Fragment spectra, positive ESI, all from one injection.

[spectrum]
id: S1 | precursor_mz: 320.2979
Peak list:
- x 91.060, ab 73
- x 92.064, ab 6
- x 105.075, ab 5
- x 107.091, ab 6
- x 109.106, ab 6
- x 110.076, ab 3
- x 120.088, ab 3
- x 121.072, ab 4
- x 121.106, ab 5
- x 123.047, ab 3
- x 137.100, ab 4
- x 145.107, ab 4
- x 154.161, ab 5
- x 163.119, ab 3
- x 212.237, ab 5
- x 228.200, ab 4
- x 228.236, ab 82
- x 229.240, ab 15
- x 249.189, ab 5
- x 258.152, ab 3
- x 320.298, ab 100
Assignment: Best ion formula, uncertain: C21H38NO+. This scan alone may not settle the call. Much of the strong signal is not assigned to this ion. Observed at 296 s.

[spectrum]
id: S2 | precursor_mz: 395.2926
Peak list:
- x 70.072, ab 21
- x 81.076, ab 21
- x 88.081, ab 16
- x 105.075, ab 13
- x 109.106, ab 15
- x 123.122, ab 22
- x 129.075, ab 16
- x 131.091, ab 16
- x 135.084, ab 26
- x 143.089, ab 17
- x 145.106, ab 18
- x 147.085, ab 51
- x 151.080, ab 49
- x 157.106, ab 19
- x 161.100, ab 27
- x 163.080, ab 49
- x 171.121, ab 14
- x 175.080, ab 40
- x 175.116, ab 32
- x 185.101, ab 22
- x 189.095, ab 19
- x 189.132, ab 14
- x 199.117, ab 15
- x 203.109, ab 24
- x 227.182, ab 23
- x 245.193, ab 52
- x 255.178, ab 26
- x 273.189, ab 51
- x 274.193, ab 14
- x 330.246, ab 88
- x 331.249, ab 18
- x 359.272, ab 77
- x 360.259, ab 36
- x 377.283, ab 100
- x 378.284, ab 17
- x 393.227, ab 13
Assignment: Ion formula C22H39N2O4+; adduct and structure open. This scan alone may not settle the call. Much of the strong signal is not assigned to this ion. Observed at 297 s.

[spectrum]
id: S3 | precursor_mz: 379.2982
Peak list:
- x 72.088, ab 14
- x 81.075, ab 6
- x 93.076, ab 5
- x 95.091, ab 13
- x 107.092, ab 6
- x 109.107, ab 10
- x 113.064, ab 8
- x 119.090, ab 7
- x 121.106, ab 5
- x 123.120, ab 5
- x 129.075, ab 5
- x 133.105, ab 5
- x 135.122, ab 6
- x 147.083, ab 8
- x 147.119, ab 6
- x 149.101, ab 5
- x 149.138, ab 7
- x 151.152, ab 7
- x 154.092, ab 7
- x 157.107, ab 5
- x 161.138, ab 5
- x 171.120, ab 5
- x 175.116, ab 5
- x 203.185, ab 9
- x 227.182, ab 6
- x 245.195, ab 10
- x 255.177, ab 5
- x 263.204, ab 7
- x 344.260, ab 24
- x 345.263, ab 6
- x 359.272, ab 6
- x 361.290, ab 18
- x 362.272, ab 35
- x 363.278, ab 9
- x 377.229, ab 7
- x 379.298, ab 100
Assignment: Best ion formula, uncertain: C22H39N2O3+. Observed at 297 s.

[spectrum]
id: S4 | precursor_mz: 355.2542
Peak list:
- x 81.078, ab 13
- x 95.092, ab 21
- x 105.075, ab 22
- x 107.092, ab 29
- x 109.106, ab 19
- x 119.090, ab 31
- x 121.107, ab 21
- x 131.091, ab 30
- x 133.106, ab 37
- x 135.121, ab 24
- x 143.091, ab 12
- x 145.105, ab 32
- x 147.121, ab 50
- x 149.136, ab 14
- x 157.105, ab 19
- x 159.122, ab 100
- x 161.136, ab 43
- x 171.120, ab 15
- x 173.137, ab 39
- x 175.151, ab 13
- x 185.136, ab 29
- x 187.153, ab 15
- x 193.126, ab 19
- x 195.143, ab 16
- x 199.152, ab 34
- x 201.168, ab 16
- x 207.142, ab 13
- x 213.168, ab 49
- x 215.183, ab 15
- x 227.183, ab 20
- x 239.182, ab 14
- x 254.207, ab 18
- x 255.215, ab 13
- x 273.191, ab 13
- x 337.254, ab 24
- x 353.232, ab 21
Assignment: Tentative formulas, best first: C18H35N4OS+ (score 0.13, explains 74%). Observed at 299 s.

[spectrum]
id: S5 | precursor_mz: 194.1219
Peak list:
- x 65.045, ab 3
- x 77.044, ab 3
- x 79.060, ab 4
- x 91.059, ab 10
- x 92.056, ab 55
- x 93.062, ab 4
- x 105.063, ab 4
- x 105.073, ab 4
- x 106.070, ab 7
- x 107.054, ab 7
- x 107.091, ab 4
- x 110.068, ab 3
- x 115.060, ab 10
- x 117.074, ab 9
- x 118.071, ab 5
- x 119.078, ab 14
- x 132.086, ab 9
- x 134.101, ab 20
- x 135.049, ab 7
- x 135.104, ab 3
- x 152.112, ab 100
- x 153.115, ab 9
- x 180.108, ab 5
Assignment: Precursor loses C2H2O to 152.112, C2H4O2 to 134.101. Observed at 305 s.

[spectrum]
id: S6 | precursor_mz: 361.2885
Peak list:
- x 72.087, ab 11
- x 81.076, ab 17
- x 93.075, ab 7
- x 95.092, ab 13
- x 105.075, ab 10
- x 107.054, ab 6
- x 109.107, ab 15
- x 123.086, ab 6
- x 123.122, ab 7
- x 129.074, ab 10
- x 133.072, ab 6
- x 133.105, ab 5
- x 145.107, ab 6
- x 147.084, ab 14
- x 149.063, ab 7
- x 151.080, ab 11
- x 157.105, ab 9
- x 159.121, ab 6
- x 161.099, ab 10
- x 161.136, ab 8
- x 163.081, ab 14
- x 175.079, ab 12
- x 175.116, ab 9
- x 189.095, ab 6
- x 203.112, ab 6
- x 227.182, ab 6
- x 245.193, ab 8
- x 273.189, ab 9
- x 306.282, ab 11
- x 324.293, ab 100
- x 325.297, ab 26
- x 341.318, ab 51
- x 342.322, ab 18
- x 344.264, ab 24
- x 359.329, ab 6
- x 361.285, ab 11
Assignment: Best ion formula, uncertain: C22H37N2O2+. This scan alone may not settle the call. Much of the strong signal is not assigned to this ion. Observed at 307 s.

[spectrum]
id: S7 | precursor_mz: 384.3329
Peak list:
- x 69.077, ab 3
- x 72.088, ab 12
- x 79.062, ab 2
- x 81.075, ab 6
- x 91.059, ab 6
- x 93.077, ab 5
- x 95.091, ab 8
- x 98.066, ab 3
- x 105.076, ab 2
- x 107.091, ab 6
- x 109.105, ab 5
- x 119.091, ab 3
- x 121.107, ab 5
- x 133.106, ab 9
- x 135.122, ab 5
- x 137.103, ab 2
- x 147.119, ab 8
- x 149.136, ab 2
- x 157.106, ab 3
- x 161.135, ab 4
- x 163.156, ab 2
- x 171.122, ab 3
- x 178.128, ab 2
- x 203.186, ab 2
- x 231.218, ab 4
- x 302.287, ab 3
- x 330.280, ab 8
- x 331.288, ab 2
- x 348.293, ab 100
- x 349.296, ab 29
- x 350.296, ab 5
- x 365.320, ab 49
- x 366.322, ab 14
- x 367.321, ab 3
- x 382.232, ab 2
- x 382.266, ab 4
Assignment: No confident match or formula. Observed at 307 s.

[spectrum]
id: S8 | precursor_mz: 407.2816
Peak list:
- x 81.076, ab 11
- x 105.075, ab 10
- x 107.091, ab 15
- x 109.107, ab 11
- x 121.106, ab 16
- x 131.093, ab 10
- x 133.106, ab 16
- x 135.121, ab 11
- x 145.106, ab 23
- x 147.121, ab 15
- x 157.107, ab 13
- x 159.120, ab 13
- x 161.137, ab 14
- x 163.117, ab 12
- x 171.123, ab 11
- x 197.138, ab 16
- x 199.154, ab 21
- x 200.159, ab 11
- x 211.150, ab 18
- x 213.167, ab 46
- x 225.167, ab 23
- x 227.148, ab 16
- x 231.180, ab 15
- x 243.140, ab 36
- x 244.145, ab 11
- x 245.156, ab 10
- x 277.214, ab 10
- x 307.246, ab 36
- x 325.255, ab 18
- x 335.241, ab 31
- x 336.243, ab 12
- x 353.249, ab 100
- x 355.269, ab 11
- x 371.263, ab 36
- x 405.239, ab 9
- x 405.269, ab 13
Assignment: Best ion formula, uncertain: C24H39O5+. This scan alone may not settle the call. Much of the strong signal is not assigned to this ion. Observed at 308 s.

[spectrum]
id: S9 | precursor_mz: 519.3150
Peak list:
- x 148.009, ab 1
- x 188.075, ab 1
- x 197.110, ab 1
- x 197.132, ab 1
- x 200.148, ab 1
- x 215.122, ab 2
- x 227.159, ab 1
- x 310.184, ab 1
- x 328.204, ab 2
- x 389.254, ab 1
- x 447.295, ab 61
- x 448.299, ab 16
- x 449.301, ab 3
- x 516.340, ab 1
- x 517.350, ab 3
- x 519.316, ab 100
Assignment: Best ion formula, uncertain: C24H48NaO10+. This ion alone may not settle the call. Observed at 308 s.

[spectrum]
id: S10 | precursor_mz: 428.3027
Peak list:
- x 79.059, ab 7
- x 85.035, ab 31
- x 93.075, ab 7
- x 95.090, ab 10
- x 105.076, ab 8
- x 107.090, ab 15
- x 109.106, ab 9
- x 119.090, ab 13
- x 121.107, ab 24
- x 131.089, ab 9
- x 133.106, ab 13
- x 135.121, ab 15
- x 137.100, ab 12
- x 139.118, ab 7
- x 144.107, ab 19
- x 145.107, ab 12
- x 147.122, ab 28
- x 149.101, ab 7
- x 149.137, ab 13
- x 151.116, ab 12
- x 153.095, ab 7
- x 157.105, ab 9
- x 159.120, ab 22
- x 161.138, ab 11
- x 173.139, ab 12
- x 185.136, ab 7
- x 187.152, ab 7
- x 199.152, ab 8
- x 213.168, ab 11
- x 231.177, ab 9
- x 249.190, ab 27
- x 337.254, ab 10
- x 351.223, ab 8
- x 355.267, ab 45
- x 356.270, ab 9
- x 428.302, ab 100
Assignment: Best ion formula, uncertain: C23H42NO6+. This scan alone may not settle the call. Much of the strong signal is not assigned to this ion. Observed at 309 s.

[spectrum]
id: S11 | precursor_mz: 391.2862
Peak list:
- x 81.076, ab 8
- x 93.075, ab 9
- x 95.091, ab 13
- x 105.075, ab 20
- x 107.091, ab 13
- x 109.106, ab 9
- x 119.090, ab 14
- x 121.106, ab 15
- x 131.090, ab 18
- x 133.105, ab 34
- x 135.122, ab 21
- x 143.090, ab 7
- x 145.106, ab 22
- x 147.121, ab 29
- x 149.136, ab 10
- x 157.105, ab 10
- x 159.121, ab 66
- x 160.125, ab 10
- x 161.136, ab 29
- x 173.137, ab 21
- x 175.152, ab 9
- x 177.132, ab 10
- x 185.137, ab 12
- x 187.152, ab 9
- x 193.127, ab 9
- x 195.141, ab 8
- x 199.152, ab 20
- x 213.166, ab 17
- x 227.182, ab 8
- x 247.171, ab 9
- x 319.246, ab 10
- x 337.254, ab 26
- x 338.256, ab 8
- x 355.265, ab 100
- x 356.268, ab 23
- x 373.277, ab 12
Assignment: Ion formula C24H39O4+; adduct and structure open. This scan alone may not settle the call. Much of the strong signal is not assigned to this ion. Observed at 311 s.

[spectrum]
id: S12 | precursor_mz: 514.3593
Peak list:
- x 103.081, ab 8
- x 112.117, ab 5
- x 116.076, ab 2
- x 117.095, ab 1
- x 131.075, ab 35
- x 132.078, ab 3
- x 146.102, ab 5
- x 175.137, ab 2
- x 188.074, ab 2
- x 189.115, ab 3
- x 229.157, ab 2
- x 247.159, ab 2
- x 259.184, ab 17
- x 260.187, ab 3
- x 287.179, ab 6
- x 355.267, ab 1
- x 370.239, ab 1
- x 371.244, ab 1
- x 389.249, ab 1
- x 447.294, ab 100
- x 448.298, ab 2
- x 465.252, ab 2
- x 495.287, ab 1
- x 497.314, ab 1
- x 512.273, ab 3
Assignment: Best ion formula, uncertain: C24H52NO10+. This scan alone may not settle the call. Observed at 312 s.
Fragment ions: 447.294 C23H43O8+ (loss of CH9NO2)

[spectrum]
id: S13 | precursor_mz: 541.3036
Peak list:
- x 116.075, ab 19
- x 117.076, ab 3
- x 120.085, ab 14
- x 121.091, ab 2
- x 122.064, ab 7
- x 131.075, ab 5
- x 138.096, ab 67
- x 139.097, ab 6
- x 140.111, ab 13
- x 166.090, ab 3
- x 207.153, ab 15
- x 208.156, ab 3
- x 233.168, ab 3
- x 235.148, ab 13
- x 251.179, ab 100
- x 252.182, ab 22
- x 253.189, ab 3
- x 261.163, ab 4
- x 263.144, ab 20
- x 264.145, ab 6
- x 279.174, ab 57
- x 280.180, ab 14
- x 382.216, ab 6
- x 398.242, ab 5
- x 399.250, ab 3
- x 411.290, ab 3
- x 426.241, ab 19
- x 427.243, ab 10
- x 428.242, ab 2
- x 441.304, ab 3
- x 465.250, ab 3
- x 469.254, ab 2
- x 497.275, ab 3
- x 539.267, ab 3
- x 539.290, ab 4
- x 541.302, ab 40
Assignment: C29H41N4O6+; most likely C29H40N4O6 as [M+H]+. No structure assigned. Observed at 313 s.
Fragment ions: 235.148 C18H19+; 263.144 C19H19O+; 426.241 C24H32N3O4+ (loss of C5H9NO2); 427.243 C28H31N2O2+ (loss of CH10N2O4); 541.302 C29H41N4O6+ precursor

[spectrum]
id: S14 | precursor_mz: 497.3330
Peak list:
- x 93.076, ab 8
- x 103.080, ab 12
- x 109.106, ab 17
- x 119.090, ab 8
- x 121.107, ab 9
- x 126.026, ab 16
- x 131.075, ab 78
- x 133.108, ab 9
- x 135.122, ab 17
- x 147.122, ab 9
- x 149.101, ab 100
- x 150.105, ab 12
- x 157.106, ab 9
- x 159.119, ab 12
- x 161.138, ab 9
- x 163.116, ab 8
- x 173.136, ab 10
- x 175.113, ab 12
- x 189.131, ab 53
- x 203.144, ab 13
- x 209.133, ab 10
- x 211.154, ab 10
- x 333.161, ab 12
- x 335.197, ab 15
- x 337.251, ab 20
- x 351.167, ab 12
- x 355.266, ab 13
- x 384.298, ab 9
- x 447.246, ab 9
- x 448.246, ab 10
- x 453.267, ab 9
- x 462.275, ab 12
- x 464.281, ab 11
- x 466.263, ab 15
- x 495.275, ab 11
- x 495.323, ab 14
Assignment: Best ion formula, uncertain: C24H49O10+. This ion alone may not settle the call. Much of the strong signal is not assigned to this ion. Observed at 314 s.

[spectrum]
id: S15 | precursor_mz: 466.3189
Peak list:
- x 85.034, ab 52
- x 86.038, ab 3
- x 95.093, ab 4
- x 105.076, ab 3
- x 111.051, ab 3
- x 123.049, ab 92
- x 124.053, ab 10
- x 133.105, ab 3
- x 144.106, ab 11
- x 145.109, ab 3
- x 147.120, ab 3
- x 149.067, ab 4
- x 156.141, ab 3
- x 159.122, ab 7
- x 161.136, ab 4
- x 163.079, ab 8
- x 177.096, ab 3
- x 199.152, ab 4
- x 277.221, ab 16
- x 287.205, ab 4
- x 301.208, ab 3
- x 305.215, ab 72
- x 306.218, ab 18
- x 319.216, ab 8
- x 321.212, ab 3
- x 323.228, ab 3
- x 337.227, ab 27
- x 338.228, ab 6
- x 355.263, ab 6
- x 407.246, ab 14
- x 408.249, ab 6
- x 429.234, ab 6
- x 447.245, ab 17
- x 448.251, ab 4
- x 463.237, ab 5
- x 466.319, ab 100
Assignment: C26H44NO6+; most likely C26H43NO6 as [M+H]+. No structure assigned. Observed at 316 s.

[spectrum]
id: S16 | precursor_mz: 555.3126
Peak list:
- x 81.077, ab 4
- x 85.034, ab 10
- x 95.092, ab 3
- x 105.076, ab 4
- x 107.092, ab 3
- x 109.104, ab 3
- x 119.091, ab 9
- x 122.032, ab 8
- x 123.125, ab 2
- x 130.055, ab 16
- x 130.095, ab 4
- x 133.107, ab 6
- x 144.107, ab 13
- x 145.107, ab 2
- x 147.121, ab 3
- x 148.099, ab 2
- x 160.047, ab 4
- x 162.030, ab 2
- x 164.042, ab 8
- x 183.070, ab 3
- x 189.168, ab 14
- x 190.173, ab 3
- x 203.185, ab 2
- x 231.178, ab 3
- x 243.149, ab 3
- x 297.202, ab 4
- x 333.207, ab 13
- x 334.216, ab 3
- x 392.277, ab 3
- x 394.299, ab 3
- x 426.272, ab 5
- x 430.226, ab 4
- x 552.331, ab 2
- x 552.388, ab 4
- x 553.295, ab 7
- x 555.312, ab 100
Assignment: Precursor loses C5H7NO3 to 426.272. Observed at 317 s.

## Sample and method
Species: Mus musculus
MS platform: impact
Preparation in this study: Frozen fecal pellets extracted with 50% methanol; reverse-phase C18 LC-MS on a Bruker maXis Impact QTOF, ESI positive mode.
Extract: 50% methanol
Time: day 90 post-infection
Material: feces
Latitude and longitude as deposited: 32.84 N, 117.26 W
Method: LC-MS C18 positive ESI, maXis Impact
Infection phase: post
Treatment: uninfected control
Health: healthy
Keywords: Chagas, fecal, Trypanosoma cruzi
